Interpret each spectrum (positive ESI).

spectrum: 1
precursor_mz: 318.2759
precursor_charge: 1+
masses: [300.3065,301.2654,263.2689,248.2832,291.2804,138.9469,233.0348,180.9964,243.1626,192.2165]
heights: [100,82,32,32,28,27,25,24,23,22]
Best ion formula, uncertain: C19H37NNaO+. Another ion of the same compound would help confirm this. Much of the strong signal is not assigned to this ion. Elutes at 1800 s.

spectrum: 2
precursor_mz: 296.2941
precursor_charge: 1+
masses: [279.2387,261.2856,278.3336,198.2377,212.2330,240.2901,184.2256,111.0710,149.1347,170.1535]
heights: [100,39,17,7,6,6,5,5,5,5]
Best ion formula, uncertain: C19H38NO+. A better scan would help confirm this. Much of the strong signal is not assigned to this ion. Elutes at 1803 s.

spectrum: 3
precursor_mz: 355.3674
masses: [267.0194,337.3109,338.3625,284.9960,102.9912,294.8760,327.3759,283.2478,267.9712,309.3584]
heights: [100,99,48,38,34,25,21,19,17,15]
Reads as siloxane background ion. A better scan would help confirm this. Elutes at 1809 s.

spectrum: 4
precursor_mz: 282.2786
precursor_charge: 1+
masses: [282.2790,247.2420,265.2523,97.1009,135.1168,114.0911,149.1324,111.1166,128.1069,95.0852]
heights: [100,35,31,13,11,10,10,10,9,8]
Tentatively the lipid FA 18:1 amide (C18H35NO, [M+H]+). Elutes at 1811 s.
Peak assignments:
m/z 95.0852 C7H11+
m/z 97.1009 C7H13+
m/z 111.1166 C8H15+
m/z 114.0911 C6H12NO+
m/z 128.1069 C7H14NO+
m/z 135.1168 C10H15+
m/z 149.1324 C11H17+
m/z 247.2420 C18H31+ loss of H2O + NH3
m/z 265.2523 C18H33O+ loss of NH3
m/z 282.2790 C18H36NO+ precursor

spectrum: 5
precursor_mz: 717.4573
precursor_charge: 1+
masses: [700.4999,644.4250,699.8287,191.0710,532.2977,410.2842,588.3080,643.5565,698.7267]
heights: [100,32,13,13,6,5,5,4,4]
Best ion formula, uncertain: C42H61N4O6+. A better scan would help confirm this. Much of the strong signal is not assigned to this ion. Elutes at 1814 s.

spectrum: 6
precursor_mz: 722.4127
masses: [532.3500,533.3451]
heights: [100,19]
Tentatively Antioxidant TH-1790, Cc1cc(C(C)(C)C)c(O)c(C)c1Cn1c(=O)n(Cc2c(C)cc(C(C)(C)C)c(O)c2C)c(=O)n(Cc2c(C)cc(C(C)(C)C)c(O)c2C)c1=O (C42H57N3O6, [M+Na]+). Likely class: Benzene and substituted derivatives. A better scan would help confirm this. Elutes at 1815 s.
Possible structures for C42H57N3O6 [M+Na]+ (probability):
Antioxidant TH-1790, Cc1cc(C(C)(C)C)c(O)c(C)c1Cn1c(=O)n(Cc2c(C)cc(C(C)(C)C)c(O)c2C)c(=O)n(Cc2c(C)cc(C(C)(C)C)c(O)c2C)c1=O, p=52%
CCc1cc(Cn2c(=O)n(Cc3cc(CC)c(O)c(C(C)(C)C)c3)c(=O)n(Cc3cc(CC)c(O)c(C(C)(C)C)c3)c2=O)cc(C(C)(C)C)c1O, p=3%
CC(C)c1cc(Cn2c(=O)n(Cc3cc(C(C)C)c(O)c(C(C)C)c3)c(=O)n(Cc3cc(C(C)C)c(O)c(C(C)C)c3)c2=O)cc(C(C)C)c1O, p=3%
something else, p=42%
Peak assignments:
m/z 532.3500 C31H47N3NaO3+

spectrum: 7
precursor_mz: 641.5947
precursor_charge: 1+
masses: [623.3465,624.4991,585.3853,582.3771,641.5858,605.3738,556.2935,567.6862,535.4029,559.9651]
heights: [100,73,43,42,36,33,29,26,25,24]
Composition C40H78N2NaO2+; not identified further. Another ion of the same compound would help confirm this. Much of the strong signal is not assigned to this ion. Elutes at 1818 s.

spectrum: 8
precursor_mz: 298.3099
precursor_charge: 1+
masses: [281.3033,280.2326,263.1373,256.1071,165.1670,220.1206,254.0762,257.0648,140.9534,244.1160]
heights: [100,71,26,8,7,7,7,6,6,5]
Best ion formula, uncertain: C19H40NO+. Much of the strong signal is not assigned to this ion. Elutes at 1822 s.

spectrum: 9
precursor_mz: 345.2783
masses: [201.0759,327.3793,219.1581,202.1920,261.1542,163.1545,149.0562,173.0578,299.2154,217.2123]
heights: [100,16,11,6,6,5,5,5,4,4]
Composition C23H37O2+; not identified further. A better scan would help confirm this. Much of the strong signal is not assigned to this ion. Elutes at 1823 s.

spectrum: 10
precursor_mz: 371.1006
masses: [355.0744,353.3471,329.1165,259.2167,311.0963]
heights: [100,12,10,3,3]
Reads as siloxane background ion. A better scan would help confirm this. Elutes at 1826 s.

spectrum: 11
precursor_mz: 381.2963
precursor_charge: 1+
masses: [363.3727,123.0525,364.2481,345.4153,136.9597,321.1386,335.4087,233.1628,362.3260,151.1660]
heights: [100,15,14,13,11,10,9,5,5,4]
Best ion formula, uncertain: C21H42NaO4+. Another ion of the same compound would help confirm this. Much of the strong signal is not assigned to this ion. Elutes at 1831 s.

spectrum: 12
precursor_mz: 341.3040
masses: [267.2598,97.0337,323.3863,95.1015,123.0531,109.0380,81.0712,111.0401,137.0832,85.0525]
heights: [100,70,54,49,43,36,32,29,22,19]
Best ion formula, uncertain: C21H41O3+. A better scan would help confirm this. Much of the strong signal is not assigned to this ion. Elutes at 1832 s.

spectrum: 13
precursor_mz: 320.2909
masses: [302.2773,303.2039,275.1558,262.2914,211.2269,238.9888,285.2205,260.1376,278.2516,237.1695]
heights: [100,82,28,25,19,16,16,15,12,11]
Best ion formula, uncertain: C19H39NNaO+. Another ion of the same compound would help confirm this. Much of the strong signal is not assigned to this ion. Elutes at 1834 s.

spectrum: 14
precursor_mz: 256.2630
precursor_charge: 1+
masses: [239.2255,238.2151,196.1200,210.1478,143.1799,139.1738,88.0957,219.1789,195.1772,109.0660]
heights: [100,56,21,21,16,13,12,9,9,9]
Best ion formula, uncertain: C16H34NO+. Much of the strong signal is not assigned to this ion. Elutes at 1838 s.

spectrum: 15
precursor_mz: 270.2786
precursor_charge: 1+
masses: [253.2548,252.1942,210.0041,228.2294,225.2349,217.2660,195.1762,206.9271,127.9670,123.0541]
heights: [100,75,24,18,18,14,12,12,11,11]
Best ion formula, uncertain: C17H36NO+. Much of the strong signal is not assigned to this ion. Elutes at 1841 s.

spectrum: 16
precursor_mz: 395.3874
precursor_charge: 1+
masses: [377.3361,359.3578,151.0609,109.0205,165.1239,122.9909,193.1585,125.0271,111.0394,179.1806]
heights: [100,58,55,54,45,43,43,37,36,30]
Composition C26H51O2+; not identified further. A better scan would help confirm this. Much of the strong signal is not assigned to this ion. Elutes at 1845 s.

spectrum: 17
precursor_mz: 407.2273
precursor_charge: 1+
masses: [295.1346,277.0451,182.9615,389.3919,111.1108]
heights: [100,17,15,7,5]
Composition C20H39O4S2+; not identified further. A better scan would help confirm this. Much of the strong signal is not assigned to this ion. Elutes at 1849 s.

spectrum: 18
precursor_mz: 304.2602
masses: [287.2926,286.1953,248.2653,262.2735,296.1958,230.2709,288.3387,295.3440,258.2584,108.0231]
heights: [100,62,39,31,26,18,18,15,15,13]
Best ion formula, uncertain: C18H35NNaO+. Another ion of the same compound would help confirm this. Much of the strong signal is not assigned to this ion. Elutes at 1850 s.

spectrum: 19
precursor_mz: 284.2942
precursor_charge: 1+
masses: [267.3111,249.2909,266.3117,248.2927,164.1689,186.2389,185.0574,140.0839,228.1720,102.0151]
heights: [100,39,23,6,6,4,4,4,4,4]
Best ion formula, uncertain: C18H38NO+. Much of the strong signal is not assigned to this ion. Elutes at 1854 s.

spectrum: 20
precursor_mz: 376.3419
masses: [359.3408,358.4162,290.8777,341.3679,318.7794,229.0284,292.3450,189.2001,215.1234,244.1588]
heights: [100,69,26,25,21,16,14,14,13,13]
Best ion formula, uncertain: C21H46NO4+. A better scan would help confirm this. Much of the strong signal is not assigned to this ion. Elutes at 1860 s.

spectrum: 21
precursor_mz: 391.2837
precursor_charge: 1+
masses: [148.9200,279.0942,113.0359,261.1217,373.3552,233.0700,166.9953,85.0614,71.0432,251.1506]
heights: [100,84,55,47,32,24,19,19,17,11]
Best ion formula, uncertain: C24H39O4+. Much of the strong signal is not assigned to this ion. Elutes at 1863 s.

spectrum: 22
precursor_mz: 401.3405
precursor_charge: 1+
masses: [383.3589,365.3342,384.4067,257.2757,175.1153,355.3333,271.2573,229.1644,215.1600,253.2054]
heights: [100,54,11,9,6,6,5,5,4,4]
Composition C27H45O2+; not identified further. A better scan would help confirm this. Much of the strong signal is not assigned to this ion. Elutes at 1865 s.

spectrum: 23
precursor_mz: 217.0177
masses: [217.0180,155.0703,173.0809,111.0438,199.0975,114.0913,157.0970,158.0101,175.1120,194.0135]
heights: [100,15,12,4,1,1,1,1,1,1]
Fragments with one fitting formula: 111.0438 C6H7O2+. Elutes at 1865 s.

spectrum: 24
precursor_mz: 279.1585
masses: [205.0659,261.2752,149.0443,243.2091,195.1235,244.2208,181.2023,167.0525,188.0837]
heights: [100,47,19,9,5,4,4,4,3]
Composition C16H23O4+; not identified further. A better scan would help confirm this. Much of the strong signal is not assigned to this ion. Elutes at 1867 s.

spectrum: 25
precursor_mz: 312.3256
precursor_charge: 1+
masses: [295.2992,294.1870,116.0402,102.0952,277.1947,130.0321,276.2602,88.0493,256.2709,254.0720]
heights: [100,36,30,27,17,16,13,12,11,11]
Best ion formula, uncertain: C20H42NO+. Elutes at 1870 s.

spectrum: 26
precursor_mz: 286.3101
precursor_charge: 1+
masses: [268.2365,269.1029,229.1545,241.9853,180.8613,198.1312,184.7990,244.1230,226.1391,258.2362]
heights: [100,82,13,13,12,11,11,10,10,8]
Best ion formula, uncertain: C18H40NO+. Much of the strong signal is not assigned to this ion. Elutes at 1874 s.

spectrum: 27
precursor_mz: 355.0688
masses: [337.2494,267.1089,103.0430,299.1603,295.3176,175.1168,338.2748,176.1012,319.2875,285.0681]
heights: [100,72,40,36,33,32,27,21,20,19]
Reads as siloxane background ion. A better scan would help confirm this. Elutes at 1875 s.

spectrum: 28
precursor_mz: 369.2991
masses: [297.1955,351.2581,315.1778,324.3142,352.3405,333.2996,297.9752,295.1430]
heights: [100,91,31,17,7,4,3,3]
Best ion formula, uncertain: C22H41O4+. A better scan would help confirm this. Much of the strong signal is not assigned to this ion. Elutes at 1879 s.

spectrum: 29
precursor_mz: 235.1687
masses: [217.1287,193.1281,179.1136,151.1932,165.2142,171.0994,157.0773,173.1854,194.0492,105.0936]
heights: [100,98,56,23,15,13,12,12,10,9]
Best ion formula, uncertain: C15H23O2+. A better scan would help confirm this. Much of the strong signal is not assigned to this ion. Elutes at 1881 s.

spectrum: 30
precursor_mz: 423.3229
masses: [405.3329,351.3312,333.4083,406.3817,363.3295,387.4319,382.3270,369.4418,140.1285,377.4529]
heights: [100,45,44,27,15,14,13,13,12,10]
Composition C27H44NaO2+; not identified further. Another ion of the same compound would help confirm this. Much of the strong signal is not assigned to this ion. Elutes at 1882 s.

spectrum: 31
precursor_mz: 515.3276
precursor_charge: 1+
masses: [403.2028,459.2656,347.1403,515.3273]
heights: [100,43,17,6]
C31H48O4P+; most likely C31H47O4P as [M+H]+. No structure assigned. Elutes at 1887 s.
Peak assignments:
m/z 347.1403 C19H24O4P+
m/z 403.2028 C23H32O4P+
m/z 459.2656 C27H40O4P+ loss of C4H8
m/z 515.3273 C31H48O4P+ precursor

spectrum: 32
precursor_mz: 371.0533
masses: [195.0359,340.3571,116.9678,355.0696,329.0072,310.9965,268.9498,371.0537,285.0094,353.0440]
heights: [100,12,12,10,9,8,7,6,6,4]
Reads as metal adduct ion. A better scan would help confirm this. Elutes at 1889 s.

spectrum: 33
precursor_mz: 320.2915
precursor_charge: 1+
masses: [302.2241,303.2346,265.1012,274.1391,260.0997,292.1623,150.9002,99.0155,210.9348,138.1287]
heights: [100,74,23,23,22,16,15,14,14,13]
Best ion formula, uncertain: C19H39NNaO+. Another ion of the same compound would help confirm this. Much of the strong signal is not assigned to this ion. Elutes at 1895 s.

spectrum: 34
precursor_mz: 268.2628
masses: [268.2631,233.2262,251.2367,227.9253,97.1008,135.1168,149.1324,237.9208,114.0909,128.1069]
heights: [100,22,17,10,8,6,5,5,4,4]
Tentatively the lipid FA 17:1 amide (C17H33NO, [M+H]+). Elutes at 1897 s.
Peak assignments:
m/z 97.1008 C7H13+
m/z 114.0909 C6H12NO+
m/z 128.1069 C7H14NO+
m/z 135.1168 C10H15+
m/z 233.2262 C17H29+ loss of H2O + NH3
m/z 251.2367 C17H31O+ loss of NH3
m/z 268.2631 C17H34NO+ precursor

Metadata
Species: Homo sapiens
Instrument: LTQ Orbitrap Velos
Treatment: MERS-CoV expressing RFP infection
Time: 12 hours
Method: lipidomics, positive mode
Material: Calu-3 2B4 cells
Dataset: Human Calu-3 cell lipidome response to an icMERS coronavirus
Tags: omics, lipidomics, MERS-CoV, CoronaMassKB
